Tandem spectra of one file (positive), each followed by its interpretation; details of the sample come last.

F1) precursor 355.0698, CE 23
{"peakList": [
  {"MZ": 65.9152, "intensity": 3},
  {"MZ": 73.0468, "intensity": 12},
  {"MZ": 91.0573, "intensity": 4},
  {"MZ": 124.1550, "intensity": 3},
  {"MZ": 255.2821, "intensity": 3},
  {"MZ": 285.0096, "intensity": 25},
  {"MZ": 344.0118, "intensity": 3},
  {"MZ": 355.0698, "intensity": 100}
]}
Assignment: Reads as siloxane background ion. tR 0.8 min.

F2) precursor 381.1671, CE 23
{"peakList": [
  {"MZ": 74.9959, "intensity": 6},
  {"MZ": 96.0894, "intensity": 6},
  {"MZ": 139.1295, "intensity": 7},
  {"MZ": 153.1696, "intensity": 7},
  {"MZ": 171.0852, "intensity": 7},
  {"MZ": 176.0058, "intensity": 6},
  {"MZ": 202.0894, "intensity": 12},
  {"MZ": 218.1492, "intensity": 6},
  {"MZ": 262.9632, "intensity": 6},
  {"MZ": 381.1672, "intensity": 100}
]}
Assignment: Tentative composition C21H26NaO5+. Another ion of the same compound would help confirm this. tR 0.8 min.

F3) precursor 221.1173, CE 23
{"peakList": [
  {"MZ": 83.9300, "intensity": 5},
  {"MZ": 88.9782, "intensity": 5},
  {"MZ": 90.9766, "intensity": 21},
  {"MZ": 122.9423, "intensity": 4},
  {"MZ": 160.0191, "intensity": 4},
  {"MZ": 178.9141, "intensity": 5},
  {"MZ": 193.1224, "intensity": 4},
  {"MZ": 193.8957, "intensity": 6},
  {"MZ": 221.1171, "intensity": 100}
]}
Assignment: Tentative composition C13H17O3+. May be an in-source fragment. tR 0.8 min.

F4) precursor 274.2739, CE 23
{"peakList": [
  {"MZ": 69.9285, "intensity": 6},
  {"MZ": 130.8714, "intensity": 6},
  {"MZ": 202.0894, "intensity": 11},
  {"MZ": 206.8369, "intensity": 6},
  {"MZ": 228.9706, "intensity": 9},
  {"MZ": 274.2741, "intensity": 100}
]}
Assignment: Tentative composition C16H36NO2+. tR 0.8 min.

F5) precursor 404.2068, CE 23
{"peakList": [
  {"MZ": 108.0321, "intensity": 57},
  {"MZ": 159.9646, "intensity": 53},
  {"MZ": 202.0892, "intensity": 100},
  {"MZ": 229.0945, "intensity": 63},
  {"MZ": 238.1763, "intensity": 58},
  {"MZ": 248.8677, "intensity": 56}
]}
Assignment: Tentative composition C22H30NO6+. This scan alone may not settle the call. Much of the strong signal is not assigned to this ion. tR 0.9 min.

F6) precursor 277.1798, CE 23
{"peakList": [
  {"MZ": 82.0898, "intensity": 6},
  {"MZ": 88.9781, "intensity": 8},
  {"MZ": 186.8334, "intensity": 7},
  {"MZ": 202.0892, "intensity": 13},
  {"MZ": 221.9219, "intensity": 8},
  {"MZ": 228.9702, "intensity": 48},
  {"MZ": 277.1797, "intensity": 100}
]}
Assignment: Tentative composition C17H25O3+. This scan alone may not settle the call. tR 0.9 min.

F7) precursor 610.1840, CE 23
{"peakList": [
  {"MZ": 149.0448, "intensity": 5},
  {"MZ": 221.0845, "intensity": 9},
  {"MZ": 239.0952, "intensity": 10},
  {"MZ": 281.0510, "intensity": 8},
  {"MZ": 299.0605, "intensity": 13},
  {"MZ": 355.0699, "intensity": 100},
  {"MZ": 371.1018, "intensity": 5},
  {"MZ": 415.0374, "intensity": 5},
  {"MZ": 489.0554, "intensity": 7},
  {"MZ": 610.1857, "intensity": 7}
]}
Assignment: Reads as siloxane background ion. tR 0.9 min.

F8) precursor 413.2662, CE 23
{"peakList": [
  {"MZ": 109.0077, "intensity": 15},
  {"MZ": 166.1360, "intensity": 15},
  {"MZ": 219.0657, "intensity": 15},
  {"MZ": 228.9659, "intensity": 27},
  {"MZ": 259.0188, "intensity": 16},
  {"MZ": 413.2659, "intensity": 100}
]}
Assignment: Tentative composition C24H38NaO4+. tR 0.9 min.

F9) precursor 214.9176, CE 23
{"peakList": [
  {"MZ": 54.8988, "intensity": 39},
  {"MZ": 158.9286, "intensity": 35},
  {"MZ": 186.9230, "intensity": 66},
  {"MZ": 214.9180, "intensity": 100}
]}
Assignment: Tentative composition C5HClNaO4S+. This scan alone may not settle the call. tR 0.9 min.
Peaks:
- m/z 158.9286 C3HClNaO2S+ loss of C2O2
- m/z 186.9230 C4HClNaO3S+ loss of CO
- m/z 214.9180 C5HClNaO4S+ precursor

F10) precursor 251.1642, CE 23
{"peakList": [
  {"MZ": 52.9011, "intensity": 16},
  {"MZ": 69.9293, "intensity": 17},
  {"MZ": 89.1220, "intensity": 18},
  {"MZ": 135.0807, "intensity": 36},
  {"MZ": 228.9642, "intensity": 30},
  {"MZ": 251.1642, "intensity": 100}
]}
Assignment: Tentative composition C15H23O3+. tR 0.9 min.

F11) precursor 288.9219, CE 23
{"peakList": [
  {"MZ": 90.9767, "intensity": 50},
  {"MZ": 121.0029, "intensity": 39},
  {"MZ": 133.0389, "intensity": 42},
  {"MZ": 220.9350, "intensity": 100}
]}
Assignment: Reads as inorganic or metal-containing ion. This scan alone may not settle the call. tR 1.0 min.

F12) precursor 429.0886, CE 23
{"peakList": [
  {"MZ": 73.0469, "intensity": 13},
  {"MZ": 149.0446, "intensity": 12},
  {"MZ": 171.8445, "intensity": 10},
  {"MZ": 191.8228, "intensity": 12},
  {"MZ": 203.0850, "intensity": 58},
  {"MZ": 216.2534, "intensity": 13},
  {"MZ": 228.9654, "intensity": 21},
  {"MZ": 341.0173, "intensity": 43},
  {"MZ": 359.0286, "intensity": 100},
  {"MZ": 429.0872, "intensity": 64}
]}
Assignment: Reads as siloxane background ion. tR 1.0 min.

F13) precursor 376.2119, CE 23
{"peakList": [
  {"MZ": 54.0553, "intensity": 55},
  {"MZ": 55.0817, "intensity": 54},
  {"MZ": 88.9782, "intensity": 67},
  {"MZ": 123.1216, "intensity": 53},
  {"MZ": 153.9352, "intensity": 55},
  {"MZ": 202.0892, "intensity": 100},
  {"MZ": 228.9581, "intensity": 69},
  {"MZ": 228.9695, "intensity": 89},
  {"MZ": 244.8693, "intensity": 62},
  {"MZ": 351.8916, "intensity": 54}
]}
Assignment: Tentative composition C21H30NO5+. This scan alone may not settle the call. Much of the strong signal is not assigned to this ion. tR 1.0 min.

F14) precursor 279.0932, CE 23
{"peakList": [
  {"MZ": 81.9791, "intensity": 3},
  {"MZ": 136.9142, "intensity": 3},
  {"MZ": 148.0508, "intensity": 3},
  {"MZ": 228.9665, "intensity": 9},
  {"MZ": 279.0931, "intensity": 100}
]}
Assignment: Tentative composition C8H15N4O7+. This scan alone may not settle the call. tR 1.0 min.

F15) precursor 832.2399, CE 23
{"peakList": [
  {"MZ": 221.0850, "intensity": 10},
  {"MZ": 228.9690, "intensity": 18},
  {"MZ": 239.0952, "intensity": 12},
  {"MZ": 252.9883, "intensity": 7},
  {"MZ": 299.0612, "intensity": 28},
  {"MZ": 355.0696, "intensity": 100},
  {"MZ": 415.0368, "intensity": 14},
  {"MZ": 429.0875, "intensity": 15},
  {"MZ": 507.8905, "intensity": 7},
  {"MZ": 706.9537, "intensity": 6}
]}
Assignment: Reads as siloxane background ion. tR 1.0 min.

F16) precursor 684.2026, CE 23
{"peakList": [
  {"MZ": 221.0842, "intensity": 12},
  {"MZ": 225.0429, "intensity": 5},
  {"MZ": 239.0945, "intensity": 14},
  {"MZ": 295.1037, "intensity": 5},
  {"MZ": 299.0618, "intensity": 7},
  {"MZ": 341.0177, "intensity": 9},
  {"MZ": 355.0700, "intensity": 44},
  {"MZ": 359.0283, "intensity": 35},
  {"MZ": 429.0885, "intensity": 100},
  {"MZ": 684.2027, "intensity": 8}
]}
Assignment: Reads as siloxane background ion. tR 1.0 min.

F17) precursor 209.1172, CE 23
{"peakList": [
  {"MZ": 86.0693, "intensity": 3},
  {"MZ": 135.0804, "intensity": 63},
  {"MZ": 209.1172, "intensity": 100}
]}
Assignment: Composition C12H17O3+; not identified further. This scan alone may not settle the call. tR 1.0 min.
Peaks:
- m/z 135.0804 C9H11O+ loss of C3H6O2
- m/z 209.1172 C12H17O3+ precursor

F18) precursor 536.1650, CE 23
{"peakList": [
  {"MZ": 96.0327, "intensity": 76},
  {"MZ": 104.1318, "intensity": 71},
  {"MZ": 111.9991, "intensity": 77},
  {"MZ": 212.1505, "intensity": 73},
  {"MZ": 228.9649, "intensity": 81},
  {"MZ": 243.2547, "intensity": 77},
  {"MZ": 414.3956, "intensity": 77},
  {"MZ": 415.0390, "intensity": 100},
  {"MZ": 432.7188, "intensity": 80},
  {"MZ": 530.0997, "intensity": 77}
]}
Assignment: Reads as siloxane background ion. This scan alone may not settle the call. tR 1.0 min.

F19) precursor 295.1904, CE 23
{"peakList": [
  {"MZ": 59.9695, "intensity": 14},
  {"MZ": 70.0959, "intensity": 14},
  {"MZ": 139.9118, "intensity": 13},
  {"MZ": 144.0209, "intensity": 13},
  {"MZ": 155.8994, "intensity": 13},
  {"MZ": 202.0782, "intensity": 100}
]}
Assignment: Tentative composition C17H27O4+. This scan alone may not settle the call. Much of the strong signal is not assigned to this ion. tR 1.1 min.

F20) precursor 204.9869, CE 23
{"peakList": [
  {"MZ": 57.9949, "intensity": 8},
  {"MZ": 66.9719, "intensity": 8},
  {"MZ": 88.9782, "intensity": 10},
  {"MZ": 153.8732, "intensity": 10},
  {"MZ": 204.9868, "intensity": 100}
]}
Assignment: Reads as inorganic or metal-containing ion. tR 1.1 min.

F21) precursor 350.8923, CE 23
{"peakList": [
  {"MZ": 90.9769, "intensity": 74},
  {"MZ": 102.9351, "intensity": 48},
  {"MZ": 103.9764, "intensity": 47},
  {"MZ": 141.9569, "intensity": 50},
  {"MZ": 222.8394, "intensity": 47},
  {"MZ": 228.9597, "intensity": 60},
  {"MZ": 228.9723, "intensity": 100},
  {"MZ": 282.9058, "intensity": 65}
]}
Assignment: Reads as inorganic or metal-containing ion. tR 1.1 min.

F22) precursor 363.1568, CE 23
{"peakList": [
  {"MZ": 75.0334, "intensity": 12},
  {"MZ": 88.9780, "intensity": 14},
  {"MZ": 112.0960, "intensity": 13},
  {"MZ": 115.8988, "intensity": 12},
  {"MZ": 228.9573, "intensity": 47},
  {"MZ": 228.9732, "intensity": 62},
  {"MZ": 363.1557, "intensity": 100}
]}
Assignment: Tentative composition C21H24NaO4+. Another ion of the same compound would help confirm this. Much of the strong signal is not assigned to this ion. tR 1.1 min.

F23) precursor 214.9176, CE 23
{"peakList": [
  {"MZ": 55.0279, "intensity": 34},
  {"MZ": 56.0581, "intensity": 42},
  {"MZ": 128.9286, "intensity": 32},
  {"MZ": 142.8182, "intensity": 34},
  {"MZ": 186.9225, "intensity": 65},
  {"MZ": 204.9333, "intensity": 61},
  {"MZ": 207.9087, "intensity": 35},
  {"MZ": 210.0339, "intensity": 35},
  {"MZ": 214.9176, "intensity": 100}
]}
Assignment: Reads as inorganic or metal-containing ion. tR 1.1 min.

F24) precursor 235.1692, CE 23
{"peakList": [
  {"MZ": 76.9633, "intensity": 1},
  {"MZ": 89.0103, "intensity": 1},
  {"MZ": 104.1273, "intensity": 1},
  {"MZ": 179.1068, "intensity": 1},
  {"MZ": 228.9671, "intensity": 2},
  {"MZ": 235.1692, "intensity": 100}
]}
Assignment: Tentative composition C15H23O2+. tR 1.1 min.

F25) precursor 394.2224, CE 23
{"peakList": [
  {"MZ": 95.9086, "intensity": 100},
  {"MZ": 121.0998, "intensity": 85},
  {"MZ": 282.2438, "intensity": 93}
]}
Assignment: Tentative composition C21H32NO6+. This scan alone may not settle the call. tR 1.1 min.

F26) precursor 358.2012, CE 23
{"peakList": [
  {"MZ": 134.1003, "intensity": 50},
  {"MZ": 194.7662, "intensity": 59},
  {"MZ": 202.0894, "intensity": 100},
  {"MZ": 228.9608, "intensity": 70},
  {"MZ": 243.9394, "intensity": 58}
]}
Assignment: Tentative composition C21H28NO4+. This scan alone may not settle the call. Much of the strong signal is not assigned to this ion. tR 1.1 min.

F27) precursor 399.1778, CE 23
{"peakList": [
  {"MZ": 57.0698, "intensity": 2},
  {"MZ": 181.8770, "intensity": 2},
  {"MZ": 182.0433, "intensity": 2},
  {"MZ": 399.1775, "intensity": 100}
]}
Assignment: Tentative composition C21H28NaO6+. Another ion of the same compound would help confirm this. tR 1.1 min.

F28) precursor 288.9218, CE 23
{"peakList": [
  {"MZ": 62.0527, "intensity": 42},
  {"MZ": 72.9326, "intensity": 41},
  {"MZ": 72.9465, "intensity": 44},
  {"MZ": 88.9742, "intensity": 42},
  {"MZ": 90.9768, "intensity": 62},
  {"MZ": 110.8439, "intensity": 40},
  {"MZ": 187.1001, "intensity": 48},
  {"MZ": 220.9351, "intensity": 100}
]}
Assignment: Reads as inorganic or metal-containing ion. tR 1.1 min.

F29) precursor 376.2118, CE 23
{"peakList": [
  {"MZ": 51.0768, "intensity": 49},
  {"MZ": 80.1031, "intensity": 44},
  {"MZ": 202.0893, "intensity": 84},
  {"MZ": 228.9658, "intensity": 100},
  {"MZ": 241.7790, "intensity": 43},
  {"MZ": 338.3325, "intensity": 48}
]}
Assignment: Tentative composition C21H30NO5+. This scan alone may not settle the call. Much of the strong signal is not assigned to this ion. tR 1.1 min.

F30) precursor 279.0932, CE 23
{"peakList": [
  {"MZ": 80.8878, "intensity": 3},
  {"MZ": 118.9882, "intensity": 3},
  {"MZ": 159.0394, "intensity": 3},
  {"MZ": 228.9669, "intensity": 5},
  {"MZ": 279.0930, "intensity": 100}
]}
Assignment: Tentative composition C8H15N4O7+. tR 1.1 min.

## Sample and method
Sample origin: Homo sapiens
Acquired on: Thermo Orbitrap Exploris 240
Preparation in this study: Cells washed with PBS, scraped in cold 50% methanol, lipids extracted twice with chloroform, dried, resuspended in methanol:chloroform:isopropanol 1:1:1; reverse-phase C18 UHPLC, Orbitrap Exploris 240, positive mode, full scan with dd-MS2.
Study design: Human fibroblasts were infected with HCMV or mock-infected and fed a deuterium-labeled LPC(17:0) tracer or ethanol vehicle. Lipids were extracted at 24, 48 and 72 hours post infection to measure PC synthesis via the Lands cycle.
Run details: time: 24 hours post infection; material: cultured fibroblast cells; treatment: mock infection; strain: HFF-hTERT fibroblasts
Data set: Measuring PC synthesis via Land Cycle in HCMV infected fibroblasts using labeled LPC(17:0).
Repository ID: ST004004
